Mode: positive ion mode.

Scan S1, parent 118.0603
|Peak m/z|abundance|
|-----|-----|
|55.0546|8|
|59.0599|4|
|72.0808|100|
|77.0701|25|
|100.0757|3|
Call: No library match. No confident formula. Retention 15.8 min.

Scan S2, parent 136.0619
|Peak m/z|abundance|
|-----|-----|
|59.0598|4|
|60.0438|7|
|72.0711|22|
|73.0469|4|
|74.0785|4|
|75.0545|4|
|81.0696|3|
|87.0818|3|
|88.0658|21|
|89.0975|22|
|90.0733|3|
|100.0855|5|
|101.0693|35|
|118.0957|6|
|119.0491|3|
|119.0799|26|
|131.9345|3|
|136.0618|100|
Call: Best ion formula, uncertain: C5H6N5+. Retention 16.6 min.

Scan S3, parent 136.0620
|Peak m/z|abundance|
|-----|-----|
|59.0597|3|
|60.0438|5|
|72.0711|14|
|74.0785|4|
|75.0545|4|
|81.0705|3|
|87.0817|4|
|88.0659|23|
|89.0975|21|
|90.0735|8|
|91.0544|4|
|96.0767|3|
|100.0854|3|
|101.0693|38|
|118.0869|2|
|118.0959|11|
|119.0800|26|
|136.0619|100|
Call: Best ion formula, uncertain: C5H6N5+. Retention 17.4 min.

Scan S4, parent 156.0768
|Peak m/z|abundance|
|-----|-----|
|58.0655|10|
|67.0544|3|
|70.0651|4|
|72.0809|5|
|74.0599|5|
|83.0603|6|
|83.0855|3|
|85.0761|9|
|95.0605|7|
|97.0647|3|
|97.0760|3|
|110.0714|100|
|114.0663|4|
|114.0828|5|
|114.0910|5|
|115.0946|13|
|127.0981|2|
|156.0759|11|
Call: [M+H]+ of C6H9N3O2, probably histidine, NC(Cc1c[nH]cn1)C(=O)O. Likely class: Carboxylic acids and derivatives. Retention 16.8 min.
Possible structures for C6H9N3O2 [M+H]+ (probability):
  histidine, NC(Cc1c[nH]cn1)C(=O)O, p=90%
  other, p=10%
Peak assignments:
  156.0759 C6H10N3O2+ precursor
  114.0663 C4H8N3O+ (loss of C2H2O)
  110.0714 C5H8N3+ histidine immonium
  95.0605 C5H7N2+ (loss of CH3NO2)
  85.0761 C4H9N2+ (loss of C2HNO2)
  83.0603 C4H7N2+ (*Cc1c[nH]cn1)
  74.0599 C3H8NO+ (loss of C3H2N2O)
  72.0809 C4H10N+ (loss of C2N2O2)
  58.0655 C3H8N+ (loss of C3H2N2O2)

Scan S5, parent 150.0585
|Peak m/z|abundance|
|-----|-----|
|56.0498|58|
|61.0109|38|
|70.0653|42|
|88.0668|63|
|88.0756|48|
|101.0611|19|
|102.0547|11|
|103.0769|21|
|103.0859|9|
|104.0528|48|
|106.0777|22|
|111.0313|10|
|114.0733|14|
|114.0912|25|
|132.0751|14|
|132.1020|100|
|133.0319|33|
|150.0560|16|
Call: Ion formula C5H12NO2S+; adduct and structure open. Retention 17.5 min.

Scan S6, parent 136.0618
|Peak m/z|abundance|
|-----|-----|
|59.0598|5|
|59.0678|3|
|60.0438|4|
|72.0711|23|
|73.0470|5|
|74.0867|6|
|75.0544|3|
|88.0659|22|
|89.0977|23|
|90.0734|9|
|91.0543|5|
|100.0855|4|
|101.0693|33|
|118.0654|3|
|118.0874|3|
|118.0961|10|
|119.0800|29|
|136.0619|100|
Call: Best ion formula, uncertain: C5H6N5+. Retention 15.9 min.

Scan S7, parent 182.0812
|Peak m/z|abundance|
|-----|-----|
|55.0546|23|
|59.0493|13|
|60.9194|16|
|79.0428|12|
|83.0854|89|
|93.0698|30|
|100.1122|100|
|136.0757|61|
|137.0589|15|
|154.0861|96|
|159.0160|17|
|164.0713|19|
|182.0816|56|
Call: Ion formula C9H12NO3+; adduct and structure open. Retention 17.3 min.
Possible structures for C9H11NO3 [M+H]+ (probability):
  Tyrosine, NC(Cc1ccc(O)cc1)C(=O)O, p=16%
  CC12C(=O)N=C(O)C1C1CCC2O1, p=5%
  other, p=79%
Peak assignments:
  182.0816 C9H12NO3+ precursor
  164.0713 C9H10NO2+ (loss of H2O)
  154.0861 C8H12NO2+ (loss of CO)
  137.0589 C8H9O2+ (loss of CH3NO)
  136.0757 C8H10NO+ (loss of CH2O2)
  93.0698 C7H9+ (loss of C2H3NO3)
  83.0854 C6H11+ (loss of C3HNO3)
  59.0493 C3H7O+
  55.0546 C4H7+

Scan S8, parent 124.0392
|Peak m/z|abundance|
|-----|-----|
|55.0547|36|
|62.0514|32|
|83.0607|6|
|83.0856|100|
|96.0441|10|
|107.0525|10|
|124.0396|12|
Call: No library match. No confident formula. Low-mass fragments fit 96.0441 C5H6NO+, 55.0547 C4H7+. Retention 16.9 min.

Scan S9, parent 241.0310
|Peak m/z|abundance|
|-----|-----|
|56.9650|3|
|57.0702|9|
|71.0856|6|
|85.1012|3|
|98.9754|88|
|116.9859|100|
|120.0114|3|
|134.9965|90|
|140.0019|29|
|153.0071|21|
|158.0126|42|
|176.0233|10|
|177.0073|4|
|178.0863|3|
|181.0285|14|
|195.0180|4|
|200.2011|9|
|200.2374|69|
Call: Ion formula C6H13N2O4S2+; adduct and structure open. Some main peaks are unassigned, so the spectrum may be mixed. Retention 16.7 min.

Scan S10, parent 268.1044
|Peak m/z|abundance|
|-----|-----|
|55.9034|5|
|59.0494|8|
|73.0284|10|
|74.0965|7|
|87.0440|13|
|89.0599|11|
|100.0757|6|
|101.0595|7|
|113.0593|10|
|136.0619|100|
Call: [M+H]+ of C10H13N5O4, probably Adenosine, Nc1ncnc2c1ncn2C1OC(CO)C(O)C1O. Likely class: Purine nucleosides. Retention 18.0 min.
Possible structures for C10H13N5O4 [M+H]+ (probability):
  Adenosine, Nc1ncnc2c1ncn2C1OC(CO)C(O)C1O, p=75%
  other, p=25%
Peak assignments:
  136.0619 C5H6N5+ protonated adenine
  113.0593 C6H9O2+
  101.0595 C5H9O2+
  100.0757 C5H10NO+
  89.0599 C4H9O2+
  87.0440 C4H7O2+
  73.0284 C3H5O2+
  59.0494 C3H7O+

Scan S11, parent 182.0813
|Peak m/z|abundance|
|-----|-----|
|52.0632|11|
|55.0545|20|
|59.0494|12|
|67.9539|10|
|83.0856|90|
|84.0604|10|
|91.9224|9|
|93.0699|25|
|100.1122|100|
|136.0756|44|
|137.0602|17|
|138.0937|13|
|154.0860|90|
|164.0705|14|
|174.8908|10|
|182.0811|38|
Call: Ion formula C9H12NO3+; adduct and structure open. Retention 15.7 min.
Possible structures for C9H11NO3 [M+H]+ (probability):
  Tyrosine, NC(Cc1ccc(O)cc1)C(=O)O, p=16%
  CC12C(=O)N=C(O)C1C1CCC2O1, p=5%
  other, p=79%
Peak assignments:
  182.0811 C9H12NO3+ precursor
  164.0705 C9H10NO2+ (loss of H2O)
  154.0860 C8H12NO2+ (loss of CO)
  137.0602 C8H9O2+ (loss of CH3NO)
  136.0756 C8H10NO+ (loss of CH2O2)
  93.0699 C7H9+ (loss of C2H3NO3)
  83.0856 C6H11+ (loss of C3HNO3)
  59.0494 C3H7O+
  55.0545 C4H7+

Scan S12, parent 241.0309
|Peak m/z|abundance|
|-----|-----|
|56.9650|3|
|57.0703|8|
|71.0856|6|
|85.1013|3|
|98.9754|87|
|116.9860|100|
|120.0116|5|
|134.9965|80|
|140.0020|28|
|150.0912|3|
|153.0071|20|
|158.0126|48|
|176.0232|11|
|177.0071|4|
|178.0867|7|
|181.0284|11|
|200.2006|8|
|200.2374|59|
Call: Ion formula C6H13N2O4S2+; adduct and structure open. Some main peaks are unassigned, so the spectrum may be mixed. Retention 15.5 min.

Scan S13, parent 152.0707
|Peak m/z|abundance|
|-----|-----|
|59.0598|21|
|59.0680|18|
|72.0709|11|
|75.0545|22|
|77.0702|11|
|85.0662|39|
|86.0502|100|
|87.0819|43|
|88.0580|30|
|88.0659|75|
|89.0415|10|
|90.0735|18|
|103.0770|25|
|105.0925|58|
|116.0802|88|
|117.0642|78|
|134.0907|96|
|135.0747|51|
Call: Best ion formula, uncertain: C8H10NO2+. Some main peaks are unassigned, so the spectrum may be mixed. Retention 14.7 min.

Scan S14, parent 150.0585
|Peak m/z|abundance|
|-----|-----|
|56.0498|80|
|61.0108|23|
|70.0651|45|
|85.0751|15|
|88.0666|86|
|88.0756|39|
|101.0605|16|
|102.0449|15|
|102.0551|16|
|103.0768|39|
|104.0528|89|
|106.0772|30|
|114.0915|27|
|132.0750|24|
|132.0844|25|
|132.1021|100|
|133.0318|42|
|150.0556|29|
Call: Ion formula C5H12NO2S+; adduct and structure open. Retention 16.4 min.

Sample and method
Species: Mus musculus
Acquired on: Q Exactive
Material: bone marrow-derived macrophages
Method: Q Exactive; 13C6-glucose labelling
Study: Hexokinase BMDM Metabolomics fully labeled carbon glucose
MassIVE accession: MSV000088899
